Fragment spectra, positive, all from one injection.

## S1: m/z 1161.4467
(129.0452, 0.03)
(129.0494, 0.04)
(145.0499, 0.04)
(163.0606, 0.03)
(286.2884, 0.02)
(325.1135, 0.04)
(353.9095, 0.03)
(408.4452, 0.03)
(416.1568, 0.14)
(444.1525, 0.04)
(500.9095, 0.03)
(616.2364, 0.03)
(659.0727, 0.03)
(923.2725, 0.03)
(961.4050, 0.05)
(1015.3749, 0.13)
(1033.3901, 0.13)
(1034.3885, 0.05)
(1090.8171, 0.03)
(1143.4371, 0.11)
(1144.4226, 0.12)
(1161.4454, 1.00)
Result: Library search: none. No formula scored well. Mass differences fit NH3 to 1144.4226, H2O to 1143.4371. Small ions: 163.0606 C6H11O5+, 145.0499 C6H9O4+, 129.0452 C8H5N2+. Commonly read as 163.0606 (hexose oxonium), though other structures fit. Retention time: 1.1 min.

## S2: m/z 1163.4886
(262.7160, 0.05)
(289.1664, 0.05)
(401.1458, 0.05)
(428.1565, 0.06)
(722.1945, 0.05)
(755.3233, 0.05)
(805.9860, 0.05)
(888.3829, 0.14)
(906.3976, 0.13)
(957.5684, 0.05) C47H74N12NaO8+
(999.3834, 0.08)
(1014.5267, 0.05)
(1016.2291, 0.05)
(1017.4025, 0.15)
(1018.3815, 0.17)
(1034.4561, 1.00)
(1035.4484, 0.13)
(1046.9437, 0.05)
(1089.4685, 0.06)
(1145.4855, 0.43)
(1146.4679, 0.10)
(1147.4249, 0.05)
Result: Likely formula C24H38N6O8S ([2M+Na]+, ion C48H76N12NaO16S2+). This ion alone may not settle the call. Confidence 0.76. Retention time: 1.4 min.

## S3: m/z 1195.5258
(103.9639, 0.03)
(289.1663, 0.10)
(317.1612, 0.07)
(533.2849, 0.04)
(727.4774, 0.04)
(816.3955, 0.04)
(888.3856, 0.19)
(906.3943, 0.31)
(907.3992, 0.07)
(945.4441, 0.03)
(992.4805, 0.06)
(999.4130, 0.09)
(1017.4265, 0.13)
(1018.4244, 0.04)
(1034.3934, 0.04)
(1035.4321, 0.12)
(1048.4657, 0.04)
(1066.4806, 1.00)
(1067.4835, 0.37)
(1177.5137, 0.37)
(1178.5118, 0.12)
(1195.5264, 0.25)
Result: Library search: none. No formula scored well. Mass differences fit H2O to 1177.5137, C5H7NO3 to 1066.4806. Retention time: 1.7 min.

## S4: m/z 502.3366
(102.0550, 0.03) C4H8NO2+
(110.0715, 0.06) C5H8N3+
(129.1024, 0.23)
(136.0759, 0.05) C8H10NO+
(143.1183, 0.04) C7H15N2O+
(175.1192, 0.03) C6H15N4O2+
(183.1496, 0.12) C10H19N2O+
(184.1529, 0.07)
(187.1079, 0.03) C8H15N2O3+
(211.1443, 0.11) C11H19N2O2+
(212.1479, 0.07)
(215.1396, 0.04) C10H19N2O3+
(229.1552, 0.04) C11H21N2O3+
(231.0979, 0.03) C9H15N2O5+
(240.1343, 0.05) C11H18N3O3+
(271.1770, 0.07) C12H23N4O3+
(330.2019, 0.04) C15H28N3O5+ (loss of C7H16N4O)
(331.2062, 0.05)
(371.2430, 0.04)
(389.2515, 0.42) C16H33N6O5+ (loss of C6H11NO)
(390.2546, 0.05)
(502.3355, 1.00) C22H44N7O6+ precursor
Result: Likely formula C22H43N7O6 ([M+H]+, ion C22H44N7O6+). Confidence 0.73. Retention time: 1.9 min.

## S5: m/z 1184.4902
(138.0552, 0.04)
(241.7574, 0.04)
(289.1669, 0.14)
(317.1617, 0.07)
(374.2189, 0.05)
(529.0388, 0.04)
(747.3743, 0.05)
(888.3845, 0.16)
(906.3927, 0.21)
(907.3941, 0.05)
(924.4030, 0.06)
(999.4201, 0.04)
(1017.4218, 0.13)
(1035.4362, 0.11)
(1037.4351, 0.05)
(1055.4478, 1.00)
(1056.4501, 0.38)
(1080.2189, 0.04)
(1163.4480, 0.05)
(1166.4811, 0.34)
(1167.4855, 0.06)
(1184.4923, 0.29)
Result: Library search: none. No formula scored well. Mass differences fit H2O to 1166.4811, C5H7NO3 to 1055.4478. Retention time: 2.1 min.

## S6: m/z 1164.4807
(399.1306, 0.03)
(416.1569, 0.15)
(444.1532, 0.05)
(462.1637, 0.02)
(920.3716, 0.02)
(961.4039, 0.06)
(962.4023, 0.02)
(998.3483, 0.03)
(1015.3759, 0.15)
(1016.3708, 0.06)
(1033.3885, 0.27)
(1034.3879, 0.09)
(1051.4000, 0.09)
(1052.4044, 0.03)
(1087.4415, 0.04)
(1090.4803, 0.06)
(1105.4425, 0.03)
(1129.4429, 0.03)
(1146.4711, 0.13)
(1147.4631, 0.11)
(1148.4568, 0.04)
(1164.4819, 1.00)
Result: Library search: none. No formula scored well. Mass differences fit H2O to 1146.4711, C2H2O3 to 1090.4803, C8H13NO5 to 961.4039. Retention time: 2.3 min.

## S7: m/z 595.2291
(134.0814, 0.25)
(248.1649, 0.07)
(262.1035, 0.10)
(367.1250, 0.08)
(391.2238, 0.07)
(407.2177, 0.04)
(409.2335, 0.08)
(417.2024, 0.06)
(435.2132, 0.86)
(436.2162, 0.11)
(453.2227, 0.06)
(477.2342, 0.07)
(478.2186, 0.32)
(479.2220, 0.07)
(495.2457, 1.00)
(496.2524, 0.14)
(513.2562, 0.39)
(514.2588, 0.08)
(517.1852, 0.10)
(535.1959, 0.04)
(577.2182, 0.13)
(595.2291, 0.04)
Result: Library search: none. Tentative formulas, best first: C26H40N2NaO10S+ (96% of fragment height). Mass differences fit H2O to 577.2182. Small ions: 134.0814 C5H12NO3+. Retention time: 3.7 min.

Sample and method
Sample origin: Pseudomonas sp. GM18
Mass spectrometer: Q Exactive
Study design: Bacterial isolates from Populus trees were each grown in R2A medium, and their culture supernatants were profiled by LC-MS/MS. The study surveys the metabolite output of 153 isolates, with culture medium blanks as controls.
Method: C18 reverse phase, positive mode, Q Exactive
Extract: methanol-water (1:1)
Strain: Pseudomonas sp. GM18
Material: culture supernatant
Medium: R2A
Project: Populus trees 153 microbial isolates
Keywords: Populus tree, Plant-microbiome
